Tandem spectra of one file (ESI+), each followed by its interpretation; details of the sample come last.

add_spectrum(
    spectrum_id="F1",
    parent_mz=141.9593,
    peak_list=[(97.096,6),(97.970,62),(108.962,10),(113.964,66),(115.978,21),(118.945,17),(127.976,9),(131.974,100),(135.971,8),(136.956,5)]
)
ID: Reads as inorganic or metal-containing ion. (p = 0.80). tR 12.0 min.

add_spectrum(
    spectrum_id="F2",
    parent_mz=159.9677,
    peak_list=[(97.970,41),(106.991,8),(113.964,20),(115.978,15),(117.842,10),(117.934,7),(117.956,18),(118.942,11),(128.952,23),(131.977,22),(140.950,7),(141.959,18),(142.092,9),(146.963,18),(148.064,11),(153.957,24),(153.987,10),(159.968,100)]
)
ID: Reads as inorganic or metal-containing ion. (p = 0.65). tR 12.0 min.

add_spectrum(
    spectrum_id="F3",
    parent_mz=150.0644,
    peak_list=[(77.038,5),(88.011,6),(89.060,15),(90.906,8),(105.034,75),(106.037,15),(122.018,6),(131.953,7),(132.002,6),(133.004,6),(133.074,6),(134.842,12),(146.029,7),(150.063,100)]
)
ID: By mass alone: 89.060 C4H9O2+, 77.038 C6H5+. Often a marker: 89.060 (polyethylene glycol unit); isomers are possible. Formula: undetermined. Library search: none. tR 12.6 min.

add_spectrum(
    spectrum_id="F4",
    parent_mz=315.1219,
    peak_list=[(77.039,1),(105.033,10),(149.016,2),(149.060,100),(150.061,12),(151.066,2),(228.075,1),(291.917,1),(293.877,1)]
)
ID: Assigned ions: 149.060 C9H9O2+, 105.033 C7H5O+. Likely Diethylene glycol dibenzoate, O=C(OCCOCCOC(=O)c1ccccc1)c1ccccc1 or a close isomer (C18H18O5, [M+H]+). (p = 0.89). tR 12.3 min.
Structure candidates for C18H18O5 [M+H]+, most likely first: Diethylene glycol dibenzoate, O=C(OCCOCCOC(=O)c1ccccc1)c1ccccc1: 0.42; not listed: 0.58

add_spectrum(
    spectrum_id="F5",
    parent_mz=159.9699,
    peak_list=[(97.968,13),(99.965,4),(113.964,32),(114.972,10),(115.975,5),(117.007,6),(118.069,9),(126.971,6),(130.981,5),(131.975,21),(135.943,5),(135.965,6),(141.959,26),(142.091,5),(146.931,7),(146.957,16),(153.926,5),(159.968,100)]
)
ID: Mass differences fit H2O to 141.959, CO to 131.975, CH2O2 to 113.964. Ion formula probably C4H2NO4S+. This scan alone may not settle the call. (p = 0.75). tR 11.8 min.

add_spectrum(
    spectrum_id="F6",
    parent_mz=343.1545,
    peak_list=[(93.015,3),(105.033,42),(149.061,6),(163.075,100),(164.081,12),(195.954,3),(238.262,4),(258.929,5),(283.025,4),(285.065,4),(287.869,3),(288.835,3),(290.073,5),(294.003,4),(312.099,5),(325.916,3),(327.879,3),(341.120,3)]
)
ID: Tentatively Di(propylene glycol) dibenzoate, CC(COCC(C)OC(=O)c1ccccc1)OC(=O)c1ccccc1 or a related isomer (C20H22O5, [M+H]+). This scan alone may not settle the call. (p = 0.69). tR 12.6 min.
Structure candidates for C20H22O5 [M+H]+, most likely first: Di(propylene glycol) dibenzoate, CC(COCC(C)OC(=O)c1ccccc1)OC(=O)c1ccccc1: 0.46; 2-(2-benzoyloxypropoxy)propyl benzoate, CC(COC(=O)c1ccccc1)OCC(C)OC(=O)c1ccccc1: 0.06; 3-(3-benzoyloxypropoxy)propyl benzoate, O=C(OCCCOCCCOC(=O)c1ccccc1)c1ccccc1: 0.05; not listed: 0.43

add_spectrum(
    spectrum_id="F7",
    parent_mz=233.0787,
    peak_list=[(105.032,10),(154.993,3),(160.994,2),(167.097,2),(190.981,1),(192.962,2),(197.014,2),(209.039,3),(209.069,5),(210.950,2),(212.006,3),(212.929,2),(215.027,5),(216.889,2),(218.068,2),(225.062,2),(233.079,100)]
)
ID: Ion formula probably C11H14NaO4+. This scan alone may not settle the call. tR 12.7 min.

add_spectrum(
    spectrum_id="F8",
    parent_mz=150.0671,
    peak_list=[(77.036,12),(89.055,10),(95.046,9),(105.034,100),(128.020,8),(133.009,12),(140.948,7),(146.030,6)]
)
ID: Ion formula probably C7H8N3O+. This scan alone may not settle the call. tR 12.3 min.

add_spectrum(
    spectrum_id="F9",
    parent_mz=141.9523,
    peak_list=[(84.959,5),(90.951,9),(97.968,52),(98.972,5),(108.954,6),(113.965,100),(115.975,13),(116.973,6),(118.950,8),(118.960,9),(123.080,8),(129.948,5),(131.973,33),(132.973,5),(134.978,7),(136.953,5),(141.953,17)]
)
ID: Reads as inorganic or metal-containing ion. (p = 0.80). tR 12.2 min.

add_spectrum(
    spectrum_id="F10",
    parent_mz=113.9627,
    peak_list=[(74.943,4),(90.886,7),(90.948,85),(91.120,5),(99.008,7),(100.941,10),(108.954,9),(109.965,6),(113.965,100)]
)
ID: Reads as inorganic or metal-containing ion. (p = 0.80). tR 11.9 min.

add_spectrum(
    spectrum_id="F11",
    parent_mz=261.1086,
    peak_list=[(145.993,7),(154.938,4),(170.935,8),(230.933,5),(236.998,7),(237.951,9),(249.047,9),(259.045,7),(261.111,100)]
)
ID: Ion formula probably C13H18NaO4+. Another ion of the same compound would help confirm this. tR 12.2 min.

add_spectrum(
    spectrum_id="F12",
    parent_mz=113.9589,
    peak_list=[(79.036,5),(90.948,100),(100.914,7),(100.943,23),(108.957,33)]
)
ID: Reads as inorganic or metal-containing ion. (p = 0.80). tR 12.0 min.

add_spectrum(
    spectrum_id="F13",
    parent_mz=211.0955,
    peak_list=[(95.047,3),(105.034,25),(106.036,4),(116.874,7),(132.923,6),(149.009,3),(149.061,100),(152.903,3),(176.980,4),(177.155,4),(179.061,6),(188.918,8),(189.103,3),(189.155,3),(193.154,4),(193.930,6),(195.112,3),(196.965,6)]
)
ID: Ion formula C11H15O4+; adduct and structure open. This scan alone may not settle the call. tR 12.2 min.

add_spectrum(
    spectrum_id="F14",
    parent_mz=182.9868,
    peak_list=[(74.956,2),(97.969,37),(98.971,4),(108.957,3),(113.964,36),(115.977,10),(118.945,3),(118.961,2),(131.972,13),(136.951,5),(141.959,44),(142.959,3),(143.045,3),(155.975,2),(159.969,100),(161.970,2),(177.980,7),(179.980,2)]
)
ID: Reads as inorganic or metal-containing ion. (p = 0.80). tR 12.1 min.

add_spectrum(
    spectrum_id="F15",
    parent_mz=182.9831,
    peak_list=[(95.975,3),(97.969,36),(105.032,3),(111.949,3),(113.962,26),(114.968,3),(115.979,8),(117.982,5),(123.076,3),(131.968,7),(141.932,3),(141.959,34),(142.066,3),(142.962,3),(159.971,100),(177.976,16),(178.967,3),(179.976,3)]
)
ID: Reads as inorganic or metal-containing ion. (p = 0.80). tR 12.6 min.

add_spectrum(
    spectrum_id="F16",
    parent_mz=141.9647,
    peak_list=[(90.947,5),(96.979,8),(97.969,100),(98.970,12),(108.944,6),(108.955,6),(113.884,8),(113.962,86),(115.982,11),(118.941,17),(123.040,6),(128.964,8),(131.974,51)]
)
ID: Reads as inorganic or metal-containing ion. (p = 0.80). tR 12.1 min.

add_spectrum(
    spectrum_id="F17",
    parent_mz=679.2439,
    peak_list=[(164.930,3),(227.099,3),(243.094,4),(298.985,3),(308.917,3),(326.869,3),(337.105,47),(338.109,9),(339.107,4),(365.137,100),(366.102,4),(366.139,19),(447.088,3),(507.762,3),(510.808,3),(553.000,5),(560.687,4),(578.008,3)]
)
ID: Ion formula probably C35H35N8O5S+. This scan alone may not settle the call. (p = 0.73). tR 12.7 min.
Structure candidates for C35H34N8O5S [M+H]+, most likely first: [C-]#[N+]C(=Cc1cc2c(s1)-c1ccc(N(C)CCOC(=O)NCc3ccc(COc4nc(N)nc5nc[nH]c45)cc3)cc1C2(C)C)C(=O)OC: 0.19; COC(=O)C(C#N)=Cc1cc2c(s1)-c1ccc(N(C)CCOC(=O)NCc3ccc(COc4nc(N)nc5nc[nH]c45)cc3)cc1C2(C)C: 0.07; not listed: 0.74

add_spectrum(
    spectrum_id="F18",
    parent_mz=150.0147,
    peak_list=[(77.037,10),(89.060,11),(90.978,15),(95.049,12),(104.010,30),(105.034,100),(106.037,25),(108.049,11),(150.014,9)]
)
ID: Mass differences fit CH2O2 to 104.010. Formula: undetermined. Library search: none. tR 12.6 min.

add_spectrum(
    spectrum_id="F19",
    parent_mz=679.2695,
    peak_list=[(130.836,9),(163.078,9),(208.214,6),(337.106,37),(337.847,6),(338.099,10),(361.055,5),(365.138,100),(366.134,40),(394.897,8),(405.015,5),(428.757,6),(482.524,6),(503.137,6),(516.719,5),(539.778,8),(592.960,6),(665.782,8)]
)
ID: Ion formula probably C35H44NaO12+. This scan alone may not settle the call. (p = 0.72). tR 12.3 min.

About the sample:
Organism: Homo sapiens
MS platform: maXis
Study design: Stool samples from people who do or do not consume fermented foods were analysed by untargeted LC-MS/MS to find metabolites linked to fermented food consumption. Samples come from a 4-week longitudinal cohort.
Material: feces
Data set: Danone fermentation study
